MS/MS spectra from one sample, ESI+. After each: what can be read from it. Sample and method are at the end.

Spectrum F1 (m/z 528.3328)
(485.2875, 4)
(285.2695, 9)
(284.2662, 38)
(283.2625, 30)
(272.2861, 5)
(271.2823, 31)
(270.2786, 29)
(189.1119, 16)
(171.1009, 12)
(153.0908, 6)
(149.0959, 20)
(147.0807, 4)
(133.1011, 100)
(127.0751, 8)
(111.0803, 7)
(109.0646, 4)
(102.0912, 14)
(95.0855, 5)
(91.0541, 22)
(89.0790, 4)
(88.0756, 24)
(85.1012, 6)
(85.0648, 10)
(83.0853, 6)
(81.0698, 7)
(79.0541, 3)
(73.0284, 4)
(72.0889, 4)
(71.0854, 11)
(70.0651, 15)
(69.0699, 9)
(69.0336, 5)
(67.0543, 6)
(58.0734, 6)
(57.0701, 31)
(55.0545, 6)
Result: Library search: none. Formula: undetermined. Fragments with one fitting formula: 149.0959 C10H13O+, 133.1011 C10H13+, 111.0803 C7H11O+, 102.0912 C5H12NO+, 95.0855 C7H11+, 91.0541 C7H7+, 88.0756 C4H10NO+, 85.1012 C6H13+, 85.0648 C5H9O+, 83.0853 C6H11+, 81.0698 C6H9+, 71.0854 C5H11+, 70.0651 C4H8N+, 69.0699 C5H9+, 69.0336 C4H5O+, 67.0543 C5H7+, 57.0701 C4H9+, 55.0545 C4H7+. RT 491 s.

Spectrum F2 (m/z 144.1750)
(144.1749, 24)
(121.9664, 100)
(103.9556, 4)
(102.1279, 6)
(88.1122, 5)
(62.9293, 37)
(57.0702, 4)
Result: Ion formula probably C9H22N+. Some main peaks are unassigned, so the spectrum may be mixed. RT 511 s.

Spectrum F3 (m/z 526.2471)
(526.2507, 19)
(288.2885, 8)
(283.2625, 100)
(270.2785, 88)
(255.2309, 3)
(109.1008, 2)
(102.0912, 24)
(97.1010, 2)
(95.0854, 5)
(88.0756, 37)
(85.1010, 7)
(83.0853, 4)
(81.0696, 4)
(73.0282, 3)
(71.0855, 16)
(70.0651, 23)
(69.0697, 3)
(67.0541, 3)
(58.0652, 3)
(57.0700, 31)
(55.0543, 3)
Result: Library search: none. Formula candidates: C26H40NO8S+, score 0.43; C22H40NO13+, score 0.19. Fragments with one fitting formula: 102.0912 C5H12NO+, 95.0854 C7H11+, 88.0756 C4H10NO+, 85.1010 C6H13+, 71.0855 C5H11+, 70.0651 C4H8N+, 57.0700 C4H9+. RT 492 s.

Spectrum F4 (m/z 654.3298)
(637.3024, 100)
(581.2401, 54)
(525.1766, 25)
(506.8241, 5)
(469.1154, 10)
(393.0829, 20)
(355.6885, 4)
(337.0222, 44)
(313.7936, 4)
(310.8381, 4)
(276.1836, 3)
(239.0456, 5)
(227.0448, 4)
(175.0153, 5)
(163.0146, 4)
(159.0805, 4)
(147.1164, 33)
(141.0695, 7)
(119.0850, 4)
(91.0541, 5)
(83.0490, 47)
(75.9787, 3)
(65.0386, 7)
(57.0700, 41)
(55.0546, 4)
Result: Tentatively CC(C)(C)c1ccc(OP2(=O)OCC3(CO2)COP(=O)(Oc2ccc(C(C)(C)C)cc2C(C)(C)C)OC3)c(C(C)(C)C)c1 (C33H50O8P2, [M+NH4]+). Estimated probability 0.51. RT 507 s.
Peaks: 637.3024: C33H51O8P2+; 581.2401: C29H43O8P2+; 469.1154: C21H27O8P2+; 337.0222: C11H15O8P2+; 239.0456: C11H12O4P+; 175.0153: C6H8O4P+; 159.0805: C11H11O+; 147.1164: C11H15+; 141.0695: C11H9+; 91.0541: C7H7+; 83.0490: C5H7O+; 65.0386: C5H5+; 57.0700: C4H9+
Possible structures for C33H50O8P2 [M+NH4]+ (probability): CC(C)(C)c1ccc(OP2(=O)OCC3(CO2)COP(=O)(Oc2ccc(C(C)(C)C)cc2C(C)(C)C)OC3)c(C(C)(C)C)c1 (0.51); something else (0.49)

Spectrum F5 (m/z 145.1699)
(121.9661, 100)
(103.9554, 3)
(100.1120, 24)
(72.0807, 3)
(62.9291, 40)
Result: Likely formula C8H20N2 ([M+H]+, ion C8H21N2+). Some main peaks are unassigned, so the spectrum may be mixed. RT 519 s.

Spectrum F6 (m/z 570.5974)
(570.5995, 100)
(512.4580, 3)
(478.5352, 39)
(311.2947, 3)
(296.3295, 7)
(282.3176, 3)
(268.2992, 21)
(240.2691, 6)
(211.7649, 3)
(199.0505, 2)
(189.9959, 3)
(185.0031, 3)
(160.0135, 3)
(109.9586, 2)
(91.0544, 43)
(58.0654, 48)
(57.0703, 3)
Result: Tentatively benzyl-hentriacontyl-dimethylazanium, CCCCCCCCCCCCCCCCCCCCCCCCCCCCCCC[N+](C)(C)Cc1ccccc1 or a related isomer (C40H76N, [M]+). Likely class: Benzene and substituted derivatives. Estimated probability 0.52. RT 511 s.
Peaks: 570.5995: C40H76N+ (precursor); 478.5352: C33H68N+; 296.3295: C20H42N+; 268.2992: C18H38N+; 240.2691: C16H34N+; 91.0544: C7H7+; 58.0654: C3H8N+; 57.0703: C4H9+
Possible structures for C40H76N [M]+ (probability): benzyl-dihexadecyl-methylazanium, CCCCCCCCCCCCCCCC[N+](C)(CCCCCCCCCCCCCCCC)Cc1ccccc1 (0.30); benzyl-methyl-octadecyl-tetradecylazanium, CCCCCCCCCCCCCCCCCC[N+](C)(CCCCCCCCCCCCCC)Cc1ccccc1 (0.09); benzyl-hentriacontyl-dimethylazanium, CCCCCCCCCCCCCCCCCCCCCCCCCCCCCCC[N+](C)(C)Cc1ccccc1 (0.07); something else (0.54)

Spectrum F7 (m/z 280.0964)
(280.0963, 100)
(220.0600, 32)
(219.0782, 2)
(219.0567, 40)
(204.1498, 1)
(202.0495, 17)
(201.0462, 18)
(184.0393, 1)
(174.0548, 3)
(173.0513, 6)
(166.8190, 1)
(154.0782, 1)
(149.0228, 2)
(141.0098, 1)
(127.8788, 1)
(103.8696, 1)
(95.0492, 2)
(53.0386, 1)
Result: Reads as calcium adduct ion (CaC11H18N3O3+). Estimated probability 0.67. RT 500 s.

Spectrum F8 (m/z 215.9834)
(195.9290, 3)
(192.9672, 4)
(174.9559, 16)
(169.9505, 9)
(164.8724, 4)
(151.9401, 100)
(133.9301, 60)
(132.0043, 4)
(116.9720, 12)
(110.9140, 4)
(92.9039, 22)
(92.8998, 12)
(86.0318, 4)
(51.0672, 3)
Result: Reads as inorganic or metal-containing ion. Estimated probability 0.80. RT 522 s.

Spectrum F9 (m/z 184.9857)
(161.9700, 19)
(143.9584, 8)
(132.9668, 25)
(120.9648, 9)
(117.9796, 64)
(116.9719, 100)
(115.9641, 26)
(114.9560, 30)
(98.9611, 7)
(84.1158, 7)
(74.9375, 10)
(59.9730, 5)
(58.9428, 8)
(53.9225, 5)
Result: Reads as inorganic or metal-containing ion. Estimated probability 0.80. RT 510 s.

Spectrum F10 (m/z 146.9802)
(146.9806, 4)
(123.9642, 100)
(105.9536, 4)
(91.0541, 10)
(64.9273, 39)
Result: Reads as inorganic or metal-containing ion. Estimated probability 0.80. RT 492 s.

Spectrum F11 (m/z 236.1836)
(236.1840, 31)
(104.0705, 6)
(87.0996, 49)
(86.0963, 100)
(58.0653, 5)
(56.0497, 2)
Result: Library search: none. Formula: undetermined. Fragments with one fitting formula: 104.0705 C4H10NO2+, 86.0963 C5H12N+. RT 520 s.

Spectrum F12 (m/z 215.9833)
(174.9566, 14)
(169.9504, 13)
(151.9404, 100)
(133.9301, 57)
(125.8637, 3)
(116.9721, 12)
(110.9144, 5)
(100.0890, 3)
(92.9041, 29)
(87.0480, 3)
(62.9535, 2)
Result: Reads as inorganic or metal-containing ion. Estimated probability 0.80. RT 496 s.

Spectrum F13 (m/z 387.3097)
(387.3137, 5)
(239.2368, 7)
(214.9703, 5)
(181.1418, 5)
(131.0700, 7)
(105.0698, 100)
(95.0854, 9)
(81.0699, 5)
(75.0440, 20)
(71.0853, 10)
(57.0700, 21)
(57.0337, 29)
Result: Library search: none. Formula candidates: C22H43O5+, score 0.72. The first would be C22H42O5 as [M+H]+. Assuming C22H43O5+: fragments: 239.2368 C16H31O+, 131.0700 C6H11O3+, 105.0698 C8H9+, 95.0854 C7H11+, 81.0699 C6H9+, 75.0440 C3H7O2+, 71.0853 C5H11+, 57.0700 C4H9+, 57.0337 C3H5O+. RT 501 s.

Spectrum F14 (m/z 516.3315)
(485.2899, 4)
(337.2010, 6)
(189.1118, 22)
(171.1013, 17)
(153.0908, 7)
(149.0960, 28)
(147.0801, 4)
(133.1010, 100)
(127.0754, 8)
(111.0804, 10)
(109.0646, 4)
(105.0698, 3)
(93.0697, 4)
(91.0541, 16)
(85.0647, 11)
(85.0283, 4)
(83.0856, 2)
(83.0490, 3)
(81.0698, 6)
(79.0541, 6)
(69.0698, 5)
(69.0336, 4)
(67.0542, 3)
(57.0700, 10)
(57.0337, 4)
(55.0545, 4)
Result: Likely formula C30H42O6 ([M+NH4]+, ion C30H46NO6+). Estimated probability 0.75. RT 493 s.
Peaks: 485.2899: C29H41O6+; 337.2010: C19H29O5+; 189.1118: C9H17O4+; 171.1013: C9H15O3+; 153.0908: C9H13O2+; 149.0960: C10H13O+; 133.1010: C10H13+; 127.0754: C7H11O2+; 111.0804: C7H11O+; 93.0697: C7H9+; 91.0541: C7H7+; 85.0647: C5H9O+; 85.0283: C4H5O2+; 81.0698: C6H9+; 79.0541: C6H7+; 69.0698: C5H9+; 69.0336: C4H5O+; 57.0700: C4H9+

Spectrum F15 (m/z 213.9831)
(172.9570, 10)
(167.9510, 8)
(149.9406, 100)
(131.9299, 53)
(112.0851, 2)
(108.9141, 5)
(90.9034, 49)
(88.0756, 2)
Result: Reads as inorganic or metal-containing ion. Estimated probability 0.80. RT 514 s.

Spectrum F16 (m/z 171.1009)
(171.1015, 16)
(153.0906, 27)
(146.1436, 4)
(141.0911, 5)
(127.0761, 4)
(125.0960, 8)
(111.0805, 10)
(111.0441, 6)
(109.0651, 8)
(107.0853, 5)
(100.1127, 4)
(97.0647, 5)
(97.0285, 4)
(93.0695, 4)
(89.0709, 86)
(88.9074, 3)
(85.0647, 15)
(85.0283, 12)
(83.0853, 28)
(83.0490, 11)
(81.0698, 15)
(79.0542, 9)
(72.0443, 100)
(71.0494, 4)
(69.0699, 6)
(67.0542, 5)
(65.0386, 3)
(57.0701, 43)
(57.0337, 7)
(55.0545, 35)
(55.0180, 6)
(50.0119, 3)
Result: Likely formula C9H14O3 ([M+H]+, ion C9H15O3+). Estimated probability 0.79. RT 491 s.
Peaks: 171.1015: C9H15O3+ (precursor); 153.0906: C9H13O2+; 141.0911: C8H13O2+; 125.0960: C8H13O+; 111.0805: C7H11O+; 111.0441: C6H7O2+; 109.0651: C7H9O+; 107.0853: C8H11+; 97.0647: C6H9O+; 93.0695: C7H9+; 85.0647: C5H9O+; 85.0283: C4H5O2+; 83.0853: C6H11+; 83.0490: C5H7O+; 81.0698: C6H9+; 79.0542: C6H7+; 69.0699: C5H9+; 67.0542: C5H7+; 57.0701: C4H9+; 57.0337: C3H5O+; 55.0545: C4H7+; 55.0180: C3H3O+

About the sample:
Sample origin: Mus musculus
Mass spectrometer: Q Exactive
This injection: strain: C57BL/6J; material: feces; method: Q Exactive
Dataset: Hyperglycemic Gut Antibiotic Resilience
